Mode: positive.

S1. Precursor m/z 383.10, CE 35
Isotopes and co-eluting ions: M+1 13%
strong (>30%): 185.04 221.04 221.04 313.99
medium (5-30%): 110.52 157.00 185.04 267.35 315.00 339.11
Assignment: Ion formula probably C15H20NaO10+. This spectrum alone may not be enough to confirm it. RT 1368 s.

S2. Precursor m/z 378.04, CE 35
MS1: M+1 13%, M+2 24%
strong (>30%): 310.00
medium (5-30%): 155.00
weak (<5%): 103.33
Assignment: Ion formula probably C15H17Cl3N3O2+. The selected precursor is its M+2 isotope peak. RT 1385 s.

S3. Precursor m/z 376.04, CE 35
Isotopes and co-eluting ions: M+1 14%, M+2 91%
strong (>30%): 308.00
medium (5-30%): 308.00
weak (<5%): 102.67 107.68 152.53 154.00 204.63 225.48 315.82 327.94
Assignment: Best structure, with high confidence: Prochloraz, CCCN(CCOc1c(Cl)cc(Cl)cc1Cl)C(=O)n1ccnc1 (C15H16Cl3N3O2, [M+H]+). This scan alone may not settle the call. RT 2228 s.
Possible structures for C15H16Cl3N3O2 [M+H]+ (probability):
  Prochloraz, CCCN(CCOc1c(Cl)cc(Cl)cc1Cl)C(=O)n1ccnc1 (91%)
  other (9%)

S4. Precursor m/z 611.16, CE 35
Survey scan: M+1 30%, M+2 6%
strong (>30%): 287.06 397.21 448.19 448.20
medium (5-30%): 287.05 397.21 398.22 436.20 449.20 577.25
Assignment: Ion formula probably C27H31O16+. This spectrum alone may not be enough to confirm it. RT 1492 s.

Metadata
Study organism: Lotus japonicus
Acquired on: LTQ-FT (Thermo Fisher Scientific)
Sample metadata: ecotype: B-129; tissue: stem; organism: Lotus japonicus
Study: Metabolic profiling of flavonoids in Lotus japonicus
